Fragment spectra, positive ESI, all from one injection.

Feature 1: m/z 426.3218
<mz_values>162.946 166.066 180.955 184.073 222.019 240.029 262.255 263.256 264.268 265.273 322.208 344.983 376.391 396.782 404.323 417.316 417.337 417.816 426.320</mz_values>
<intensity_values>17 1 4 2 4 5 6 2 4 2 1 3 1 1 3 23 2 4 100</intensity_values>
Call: Losses from the precursor: C6H10O5 to 264.268. Small ions: 166.066 C12H8N+. Formula: undetermined. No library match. It comes off at 485 s.

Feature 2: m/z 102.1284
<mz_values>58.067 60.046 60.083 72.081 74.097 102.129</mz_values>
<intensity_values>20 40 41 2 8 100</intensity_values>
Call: Tentative composition C6H16N+. It comes off at 505 s.

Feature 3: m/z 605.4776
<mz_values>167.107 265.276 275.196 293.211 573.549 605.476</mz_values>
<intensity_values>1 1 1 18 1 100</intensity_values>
<assignment>"C10H15O2+" "" "" "C18H29O3+" "" "precursor"</assignment>
Call: Tentative composition C37H65O6+. This scan alone may not settle the call. (p = 0.73). It comes off at 524 s.

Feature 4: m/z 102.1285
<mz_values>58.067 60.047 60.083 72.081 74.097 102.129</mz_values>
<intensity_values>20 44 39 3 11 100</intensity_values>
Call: Tentative composition C6H16N+. It comes off at 540 s.

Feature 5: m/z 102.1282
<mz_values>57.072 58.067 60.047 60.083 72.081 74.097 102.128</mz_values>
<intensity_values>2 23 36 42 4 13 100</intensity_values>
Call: Tentative composition C6H16N+. It comes off at 573 s.

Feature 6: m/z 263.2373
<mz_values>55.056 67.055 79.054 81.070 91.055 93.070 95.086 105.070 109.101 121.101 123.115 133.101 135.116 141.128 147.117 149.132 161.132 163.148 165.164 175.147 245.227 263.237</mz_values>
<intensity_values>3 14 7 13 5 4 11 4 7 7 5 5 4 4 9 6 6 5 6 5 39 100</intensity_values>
<assignment>"" "" "C6H7+ loss of C12H24O" "C6H9+ loss of C12H22O" "" "C7H9+ loss of C11H22O" "C7H11+ loss of C11H20O" "C8H9+ loss of C10H22O" "C8H13+ loss of C10H18O" "C9H13+ loss of C9H18O" "" "C10H13+ loss of C8H18O" "C10H15+ loss of C8H16O" "C9H17O+ loss of C9H14" "C11H15+ loss of C7H16O" "C11H17+ loss of C7H14O" "C12H17+ loss of C6H14O" "C12H19+ loss of C6H12O" "C12H21+ loss of C6H10O" "" "C18H29+ loss of H2O" "precursor"</assignment>
Call: The ion is C18H31O+. (p = 1.00). It comes off at 614 s.

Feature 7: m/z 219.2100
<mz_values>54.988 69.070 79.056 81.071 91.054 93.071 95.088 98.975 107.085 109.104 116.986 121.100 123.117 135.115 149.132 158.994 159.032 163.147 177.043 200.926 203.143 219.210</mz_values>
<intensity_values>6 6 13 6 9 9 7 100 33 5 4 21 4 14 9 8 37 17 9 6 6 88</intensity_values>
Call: Tentative composition C16H27+. This spectrum alone may not be enough to confirm it. It comes off at 658 s.

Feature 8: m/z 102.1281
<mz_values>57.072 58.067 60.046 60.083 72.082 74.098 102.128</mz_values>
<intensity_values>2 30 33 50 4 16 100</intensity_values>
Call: Tentative composition C6H16N+. It comes off at 676 s.

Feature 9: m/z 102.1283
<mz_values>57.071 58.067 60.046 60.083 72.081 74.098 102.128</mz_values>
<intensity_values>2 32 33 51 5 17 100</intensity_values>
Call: Tentative composition C6H16N+. It comes off at 696 s.

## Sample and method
Run type: pooled QC
Dataset: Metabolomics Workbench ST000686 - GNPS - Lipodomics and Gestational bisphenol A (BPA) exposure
